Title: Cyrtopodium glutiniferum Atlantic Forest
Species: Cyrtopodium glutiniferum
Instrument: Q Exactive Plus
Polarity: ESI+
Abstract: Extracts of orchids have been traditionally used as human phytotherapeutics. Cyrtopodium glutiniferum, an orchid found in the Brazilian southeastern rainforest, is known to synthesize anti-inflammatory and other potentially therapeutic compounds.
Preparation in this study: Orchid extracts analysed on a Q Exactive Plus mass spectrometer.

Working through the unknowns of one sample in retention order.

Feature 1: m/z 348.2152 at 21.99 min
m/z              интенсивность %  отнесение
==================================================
81.071           1.27             C6H9+
90.056           1.17             C3H8NO2+
91.055           4.18             C7H7+
95.086           1.19             C7H11+
121.101          1.07             C9H13+
206.117          1.27             C10H17NNaO2+ (loss of C8H14O2)
225.110          1.26             C10H18NaO4+ (loss of C8H13N)
234.929          1.58
263.805          1.07
348.216          100.00           C18H31NNaO4+ precursor
-> C18H31NNaO4+; most likely C18H31NO4 as [M+Na]+. No structure assigned.

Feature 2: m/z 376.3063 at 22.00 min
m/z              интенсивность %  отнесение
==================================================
57.071           89.01            C4H9+
81.070           7.97             C6H9+
89.061           13.27
91.055           45.87            C7H7+
100.077          9.71             C5H10NO+
118.050          10.25            C4H8NO3+
121.906          7.95
156.139          100.00           C9H18NO+
195.123          12.09            C8H19O5+ (loss of C12H23N)
335.159          10.56
335.223          8.54
336.165          12.89
353.706          8.15
359.220          9.12
-> Best ion formula, uncertain: C20H42NO5+.

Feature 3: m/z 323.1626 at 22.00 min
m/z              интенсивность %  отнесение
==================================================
67.055           80.06            C5H7+
69.071           21.70            C5H9+
74.061           22.17
81.070           42.54            C6H9+
93.071           39.13            C7H9+
95.086           92.83            C7H11+
102.055          25.39
109.065          24.23            C7H9O+
109.102          29.57            C8H13+
120.066          74.46
121.102          33.27            C9H13+
135.117          30.56            C10H15+ (loss of C6H13KO4)
145.102          24.30            C11H13+ (loss of C5H15KO4)
147.118          22.08            C11H15+ (loss of C5H13KO4)
187.149          29.81            C14H19+ (loss of C2H9KO4)
249.183          22.74
277.217          89.24
323.160          100.00           C16H28KO4+ precursor
-> Best ion formula, uncertain: C16H28KO4+. Another ion of the same compound would help confirm this.

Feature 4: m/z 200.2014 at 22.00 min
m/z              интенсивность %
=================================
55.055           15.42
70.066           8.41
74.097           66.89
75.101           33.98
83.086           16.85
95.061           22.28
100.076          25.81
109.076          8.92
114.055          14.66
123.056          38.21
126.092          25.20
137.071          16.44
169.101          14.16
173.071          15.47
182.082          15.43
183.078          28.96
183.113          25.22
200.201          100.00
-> C12H26NO+; most likely C12H25NO as [M+H]+. No structure assigned.

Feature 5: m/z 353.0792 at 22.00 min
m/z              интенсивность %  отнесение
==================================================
59.050           30.59            C3H7O+
68.075           1.80
69.071           1.86
81.071           2.88
84.091           1.71
87.045           12.40            C4H7O2+
101.097          3.98
103.076          100.00           C5H11O2+
119.071          2.48
149.133          1.99
163.134          2.21
175.133          11.82
353.080          48.83            C18H18KO5+ precursor
-> [M+K]+ of C18H18O5, probably Diethylene glycol dibenzoate, O=C(OCCOCCOC(=O)c1ccccc1)c1ccccc1. Another ion of the same compound would help confirm this.

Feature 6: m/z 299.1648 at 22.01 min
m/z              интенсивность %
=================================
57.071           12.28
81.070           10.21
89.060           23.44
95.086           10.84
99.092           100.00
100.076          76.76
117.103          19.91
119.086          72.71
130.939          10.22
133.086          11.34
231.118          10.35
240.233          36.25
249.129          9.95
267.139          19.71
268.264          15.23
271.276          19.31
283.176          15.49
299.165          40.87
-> Neutral losses: CH4O to 267.139. By mass alone: 133.086 C6H13O3+, 119.086 C9H11+, 117.103 C5H13N2O+, 100.076 C5H10NO+, 99.092 C5H11N2+, 95.086 C7H11+, 89.060 C4H9O2+, 81.070 C6H9+. Commonly read as 89.060 (polyethylene glycol unit), though other structures fit.

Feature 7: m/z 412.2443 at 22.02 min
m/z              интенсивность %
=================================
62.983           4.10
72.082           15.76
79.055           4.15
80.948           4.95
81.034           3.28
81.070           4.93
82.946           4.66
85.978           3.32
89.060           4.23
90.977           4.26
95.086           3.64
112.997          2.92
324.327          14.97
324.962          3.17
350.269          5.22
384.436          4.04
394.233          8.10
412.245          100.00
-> By mass alone: 95.086 C7H11+, 89.060 C4H9O2+, 81.070 C6H9+, 81.034 C5H5O+, 79.055 C6H7+, 72.082 C4H10N+. Commonly read as 89.060 (polyethylene glycol unit), though other structures fit.

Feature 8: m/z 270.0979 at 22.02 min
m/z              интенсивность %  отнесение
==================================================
57.071           6.80             C4H9+
69.071           13.46            C5H9+
81.070           14.55            C6H9+ (loss of C6H7NO6)
83.086           6.59             C6H11+ (loss of C6H5NO6)
85.029           6.48             C4H5O2+ (loss of C8H11NO4)
95.086           18.51            C7H11+ (loss of C5H5NO6)
97.102           6.29             C7H13+ (loss of C5H3NO6)
105.034          49.83            C7H5O+ (loss of C5H11NO5)
109.102          13.28            C8H13+ (loss of C4H3NO6)
126.055          47.71            C6H8NO2+ (loss of C6H8O4)
135.003          80.52
151.039          100.00           C8H7O3+ (loss of C4H9NO3)
229.087          98.44
230.090          15.52
235.108          6.23
252.086          7.03
253.119          22.63
270.098          75.73            C12H16NO6+ precursor
-> Best ion formula, uncertain: C12H16NO6+. The call may need more than this one scan.
